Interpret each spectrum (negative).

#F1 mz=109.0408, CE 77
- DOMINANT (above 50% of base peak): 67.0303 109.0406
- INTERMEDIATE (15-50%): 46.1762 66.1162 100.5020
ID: Mass differences fit C2H2O to 67.0303. C5H5N2O-; most likely C5H6N2O as [M-H]-. No structure assigned. A better scan would help confirm this. Retention 1077 s.
Ranked candidates for C5H6N2O [M-H]-: 1-Acetylimidazole, CC(=O)n1ccnc1 (0.32); N-[(Z)-2-cyanoethenyl]acetamide, CC(=O)NC=CC#N (0.03); other (0.65)

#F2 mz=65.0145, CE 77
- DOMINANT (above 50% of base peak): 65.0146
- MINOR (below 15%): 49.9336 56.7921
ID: Ion formula C3HN2-; adduct and structure open. A better scan would help confirm this. Retention 1079 s.

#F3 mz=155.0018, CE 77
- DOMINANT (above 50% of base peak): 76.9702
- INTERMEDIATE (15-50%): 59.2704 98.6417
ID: Ion formula C3H7O5S-; adduct and structure open. A better scan would help confirm this. Retention 1077 s.
Ranked candidates for C3H8O5S [M-H]-: methyl 2,2-dihydroxyethanesulfonate, COS(=O)(=O)CC(O)O (0.08); LLQ, O=S(=O)(O)CC(O)CO (0.03); other (0.89)

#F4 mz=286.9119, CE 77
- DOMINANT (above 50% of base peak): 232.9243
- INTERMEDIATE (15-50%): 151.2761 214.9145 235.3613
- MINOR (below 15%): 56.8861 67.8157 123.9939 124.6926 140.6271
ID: Reads as inorganic or metal-containing ion. A better scan would help confirm this. Retention 1078 s.

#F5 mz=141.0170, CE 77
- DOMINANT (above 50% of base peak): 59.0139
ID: Best ion formula, uncertain: C4H6NaO4-. Another ion of the same compound would help confirm this. Retention 1078 s.

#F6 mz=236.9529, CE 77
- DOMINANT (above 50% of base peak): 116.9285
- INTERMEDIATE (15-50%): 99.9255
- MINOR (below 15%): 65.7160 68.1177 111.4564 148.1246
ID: Reads as inorganic or metal-containing ion. A better scan would help confirm this. Retention 1078 s.

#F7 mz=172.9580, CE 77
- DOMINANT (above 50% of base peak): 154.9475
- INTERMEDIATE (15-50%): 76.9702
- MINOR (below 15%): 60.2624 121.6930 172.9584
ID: Mass differences fit H2O to 154.9475. Best ion formula, uncertain: C2H5O5S2-. A better scan would help confirm this. Retention 1079 s.

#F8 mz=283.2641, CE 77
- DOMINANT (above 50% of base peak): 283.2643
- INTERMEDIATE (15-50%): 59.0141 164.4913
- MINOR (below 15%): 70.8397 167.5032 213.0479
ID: Ion formula C18H35O2-; adduct and structure open. A better scan would help confirm this. Retention 1079 s.

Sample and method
Instrument: Thermo Orbitrap Exploris 240
Run type: pooled QC
Sample: material: Bacterial cells
Project: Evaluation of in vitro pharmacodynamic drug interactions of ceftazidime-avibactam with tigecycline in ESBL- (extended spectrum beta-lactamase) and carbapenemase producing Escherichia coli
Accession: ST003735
